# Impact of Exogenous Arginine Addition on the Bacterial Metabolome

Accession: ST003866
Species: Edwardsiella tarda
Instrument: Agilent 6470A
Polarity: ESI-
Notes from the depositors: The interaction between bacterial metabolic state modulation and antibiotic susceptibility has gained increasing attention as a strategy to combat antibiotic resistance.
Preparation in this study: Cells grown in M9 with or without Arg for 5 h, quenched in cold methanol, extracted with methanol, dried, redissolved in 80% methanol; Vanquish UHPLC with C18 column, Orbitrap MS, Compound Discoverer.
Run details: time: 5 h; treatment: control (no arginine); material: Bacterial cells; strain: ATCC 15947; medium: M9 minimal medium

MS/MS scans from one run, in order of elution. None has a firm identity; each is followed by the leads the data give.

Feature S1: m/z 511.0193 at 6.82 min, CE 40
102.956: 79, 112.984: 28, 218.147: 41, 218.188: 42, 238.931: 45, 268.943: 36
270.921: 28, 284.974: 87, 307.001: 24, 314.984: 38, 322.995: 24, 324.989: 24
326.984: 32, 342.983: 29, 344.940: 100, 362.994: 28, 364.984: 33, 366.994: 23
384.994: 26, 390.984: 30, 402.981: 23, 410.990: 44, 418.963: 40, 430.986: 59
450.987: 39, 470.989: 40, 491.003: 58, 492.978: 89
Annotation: Likely inorganic or metal-containing ion. This scan alone may not settle the call. The spectrum may be mixed.

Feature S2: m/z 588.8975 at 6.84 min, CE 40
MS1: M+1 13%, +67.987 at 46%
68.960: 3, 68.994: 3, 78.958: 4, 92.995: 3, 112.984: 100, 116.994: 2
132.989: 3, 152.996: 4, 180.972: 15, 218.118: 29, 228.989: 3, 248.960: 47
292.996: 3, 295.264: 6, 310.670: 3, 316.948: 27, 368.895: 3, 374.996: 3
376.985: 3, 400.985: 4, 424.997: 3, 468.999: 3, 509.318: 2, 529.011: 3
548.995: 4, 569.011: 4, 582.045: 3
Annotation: Likely inorganic or metal-containing ion.

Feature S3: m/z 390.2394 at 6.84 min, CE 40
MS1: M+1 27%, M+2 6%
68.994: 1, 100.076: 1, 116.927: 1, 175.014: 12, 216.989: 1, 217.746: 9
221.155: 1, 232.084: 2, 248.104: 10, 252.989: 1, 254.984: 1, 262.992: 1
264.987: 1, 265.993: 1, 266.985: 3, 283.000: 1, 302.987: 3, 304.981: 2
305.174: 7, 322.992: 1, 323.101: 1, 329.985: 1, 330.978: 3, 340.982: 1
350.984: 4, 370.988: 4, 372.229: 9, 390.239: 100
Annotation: Neutral losses: H2O to 372.229. Fragment formulas: 372.229 C21H30N3O3-, 305.174 C18H25O4-, 248.104 C12H14N3O3-, 100.076 C5H10NO-. Ion C21H32N3O4-, likely [M-H]- of C21H33N3O4; structure open.
Chance of each structure for C21H33N3O4 [M-H]-: CC(C)(C)C(=O)Nc1cc(NC(=O)C(C)(C)C)c(O)c(NC(=O)C(C)(C)C)c1 (in silico) (14%); CC(C)(C)NC(=O)c1cc(NC(=O)C(C)(C)C)c(O)c(NC(=O)C(C)(C)C)c1 (4%); not listed (82%)

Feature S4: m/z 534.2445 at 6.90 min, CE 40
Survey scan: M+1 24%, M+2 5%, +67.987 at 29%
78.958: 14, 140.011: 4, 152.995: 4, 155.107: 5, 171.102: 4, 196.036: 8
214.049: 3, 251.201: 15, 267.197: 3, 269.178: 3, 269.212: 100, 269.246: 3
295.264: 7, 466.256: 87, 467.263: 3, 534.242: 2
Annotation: Probably PE 16:0, C21H42NO8P, as [M-H+HCOONa]-. Another ion of the same compound would help confirm this.

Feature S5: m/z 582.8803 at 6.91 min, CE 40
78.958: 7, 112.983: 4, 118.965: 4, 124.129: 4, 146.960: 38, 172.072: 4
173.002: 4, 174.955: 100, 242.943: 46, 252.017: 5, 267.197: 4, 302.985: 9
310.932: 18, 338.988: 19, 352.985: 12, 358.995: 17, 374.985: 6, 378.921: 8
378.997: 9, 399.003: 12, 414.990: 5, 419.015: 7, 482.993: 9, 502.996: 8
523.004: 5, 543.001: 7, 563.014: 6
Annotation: Likely inorganic or metal-containing ion. The spectrum may be mixed.

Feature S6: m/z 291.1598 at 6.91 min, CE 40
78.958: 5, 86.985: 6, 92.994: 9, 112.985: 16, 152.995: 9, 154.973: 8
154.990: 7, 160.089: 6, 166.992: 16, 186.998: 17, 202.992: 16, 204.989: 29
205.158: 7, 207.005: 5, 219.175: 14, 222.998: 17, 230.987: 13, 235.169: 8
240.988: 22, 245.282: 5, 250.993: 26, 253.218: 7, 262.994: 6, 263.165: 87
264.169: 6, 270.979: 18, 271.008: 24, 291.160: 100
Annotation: Neutral losses: CO to 263.165. Ion formula probably C17H23O4-. Another ion of the same compound would help confirm this. The spectrum may be mixed.

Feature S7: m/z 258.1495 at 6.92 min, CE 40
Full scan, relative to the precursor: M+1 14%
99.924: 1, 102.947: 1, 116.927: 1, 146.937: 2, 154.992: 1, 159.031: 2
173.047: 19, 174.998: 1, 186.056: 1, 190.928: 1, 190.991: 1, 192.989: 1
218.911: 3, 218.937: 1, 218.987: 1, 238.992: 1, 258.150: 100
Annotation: Tentatively 2-heptyl-3-hydroxy-4(1H)-Quinolone, CCCCCCCc1nc2ccccc2c(O)c1O or a related isomer (C16H21NO2, [M-H]-). Class: Quinolines and derivatives.
Chance of each structure for C16H21NO2 [M-H]-: 2-heptyl-3-hydroxy-4(1H)-Quinolone, CCCCCCCc1nc2ccccc2c(O)c1O (18%); 2-heptyl-1-oxidoquinolin-1-ium-3-ol, CCCCCCCc1c(O)cc2ccccc2[n+]1[O-] (7%); not listed (75%)

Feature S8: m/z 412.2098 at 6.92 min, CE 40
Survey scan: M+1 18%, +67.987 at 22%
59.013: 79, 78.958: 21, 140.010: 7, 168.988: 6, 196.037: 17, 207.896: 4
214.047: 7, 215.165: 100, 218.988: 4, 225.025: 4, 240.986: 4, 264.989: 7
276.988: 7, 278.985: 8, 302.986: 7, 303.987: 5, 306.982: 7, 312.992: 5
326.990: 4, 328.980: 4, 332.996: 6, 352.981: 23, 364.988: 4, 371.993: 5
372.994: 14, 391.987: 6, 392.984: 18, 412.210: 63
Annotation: Ion C17H35NO8P-, likely [M-H]- of C17H36NO8P; structure open. Class: Glycerophospholipids.

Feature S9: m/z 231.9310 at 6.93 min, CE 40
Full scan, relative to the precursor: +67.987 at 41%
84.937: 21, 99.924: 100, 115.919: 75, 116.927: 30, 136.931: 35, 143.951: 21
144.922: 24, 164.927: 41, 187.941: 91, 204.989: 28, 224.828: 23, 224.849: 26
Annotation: Likely inorganic or metal-containing ion.

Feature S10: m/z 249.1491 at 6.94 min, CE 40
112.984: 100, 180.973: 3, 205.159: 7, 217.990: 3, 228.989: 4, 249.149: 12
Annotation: Ion formula probably C15H21O3-. Another ion of the same compound would help confirm this. Some main peaks are unassigned, so the spectrum may be mixed. The spectrum may be mixed.

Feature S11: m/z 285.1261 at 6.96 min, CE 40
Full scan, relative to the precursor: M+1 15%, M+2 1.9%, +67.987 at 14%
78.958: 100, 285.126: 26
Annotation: Ion C14H22O4P-, likely [M-H]- of C14H23O4P; structure open. Class: Organic phosphoric acids and derivatives. This scan alone may not settle the call.
Chance of each structure for C14H23O4P [M-H]-: (4-octylphenyl) dihydrogen phosphate, CCCCCCCCc1ccc(OP(=O)(O)O)cc1 (7%); (2,4-ditert-butylphenyl) dihydrogen phosphate, CC(C)(C)c1ccc(OP(=O)(O)O)c(C(C)(C)C)c1 (5%); not listed (88%)

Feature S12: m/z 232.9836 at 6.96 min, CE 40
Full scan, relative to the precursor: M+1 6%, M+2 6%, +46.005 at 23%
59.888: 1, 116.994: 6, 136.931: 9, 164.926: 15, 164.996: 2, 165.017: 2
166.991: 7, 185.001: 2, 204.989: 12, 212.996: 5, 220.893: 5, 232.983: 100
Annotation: Neutral losses: CO to 204.989. Peaks explained: 204.989 C6F7-, 166.991 C6F5-. Ion formula probably C7F7O-.

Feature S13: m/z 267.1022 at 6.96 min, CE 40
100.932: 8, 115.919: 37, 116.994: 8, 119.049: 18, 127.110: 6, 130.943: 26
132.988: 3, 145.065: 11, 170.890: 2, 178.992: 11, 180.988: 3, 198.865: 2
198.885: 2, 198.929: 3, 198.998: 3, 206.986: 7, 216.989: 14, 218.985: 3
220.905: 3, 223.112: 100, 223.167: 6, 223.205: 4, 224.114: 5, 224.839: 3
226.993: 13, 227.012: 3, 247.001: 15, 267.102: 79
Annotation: Neutral losses: CO2 to 223.112. Ion C17H15O3-, likely [M-H]- of C17H16O3; structure open. The spectrum may be mixed.

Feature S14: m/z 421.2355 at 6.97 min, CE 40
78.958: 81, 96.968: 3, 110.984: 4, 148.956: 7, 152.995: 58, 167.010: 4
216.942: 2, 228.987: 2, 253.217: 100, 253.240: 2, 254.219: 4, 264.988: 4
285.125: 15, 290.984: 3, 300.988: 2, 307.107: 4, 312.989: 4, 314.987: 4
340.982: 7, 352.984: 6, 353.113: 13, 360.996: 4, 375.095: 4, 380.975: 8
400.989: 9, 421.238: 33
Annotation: Probably LPA 17:1, C20H39O7P, as [M-H]-. The spectrum may be mixed.

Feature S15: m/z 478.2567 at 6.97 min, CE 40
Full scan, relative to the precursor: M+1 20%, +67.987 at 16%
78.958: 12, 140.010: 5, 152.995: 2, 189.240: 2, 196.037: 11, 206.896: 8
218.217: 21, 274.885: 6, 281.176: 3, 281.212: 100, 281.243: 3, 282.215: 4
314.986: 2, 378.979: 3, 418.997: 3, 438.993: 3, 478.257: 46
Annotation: Probably PE 17:1, C22H42NO8P, as [M-H]-.

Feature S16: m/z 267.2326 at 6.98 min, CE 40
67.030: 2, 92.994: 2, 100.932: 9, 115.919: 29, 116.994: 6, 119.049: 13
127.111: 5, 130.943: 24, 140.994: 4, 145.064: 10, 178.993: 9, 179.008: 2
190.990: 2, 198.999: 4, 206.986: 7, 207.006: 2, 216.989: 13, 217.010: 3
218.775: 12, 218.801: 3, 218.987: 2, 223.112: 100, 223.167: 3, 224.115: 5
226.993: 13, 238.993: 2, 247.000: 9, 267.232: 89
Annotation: Composition C17H31O2-; not identified further. This scan alone may not settle the call. The spectrum may be mixed.

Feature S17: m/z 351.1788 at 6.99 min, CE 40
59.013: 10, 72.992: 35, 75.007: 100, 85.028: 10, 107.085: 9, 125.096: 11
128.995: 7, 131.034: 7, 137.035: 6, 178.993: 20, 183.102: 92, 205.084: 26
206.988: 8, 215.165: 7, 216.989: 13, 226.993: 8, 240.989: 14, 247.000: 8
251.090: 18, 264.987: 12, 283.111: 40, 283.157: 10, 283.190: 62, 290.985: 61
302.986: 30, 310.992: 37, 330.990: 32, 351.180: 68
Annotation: Ranked ion formulas (unconfirmed): C19H27O6-, score 0.20. The spectrum may be mixed.

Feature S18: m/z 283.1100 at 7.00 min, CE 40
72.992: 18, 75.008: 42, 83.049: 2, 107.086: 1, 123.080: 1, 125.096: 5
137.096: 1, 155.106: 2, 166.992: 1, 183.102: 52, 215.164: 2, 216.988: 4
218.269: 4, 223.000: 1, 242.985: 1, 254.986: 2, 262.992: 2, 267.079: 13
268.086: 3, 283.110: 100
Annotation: Ion formula probably C14H20O4P-. Another ion of the same compound would help confirm this. The spectrum may be mixed.

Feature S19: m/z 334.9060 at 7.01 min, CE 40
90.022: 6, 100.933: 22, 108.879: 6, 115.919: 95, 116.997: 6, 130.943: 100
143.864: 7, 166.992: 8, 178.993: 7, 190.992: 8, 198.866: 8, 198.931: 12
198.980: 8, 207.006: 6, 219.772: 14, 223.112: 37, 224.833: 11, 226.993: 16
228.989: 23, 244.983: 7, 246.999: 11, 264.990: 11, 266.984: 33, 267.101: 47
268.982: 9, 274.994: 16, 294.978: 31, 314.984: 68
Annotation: Likely inorganic or metal-containing ion. The spectrum may be mixed.
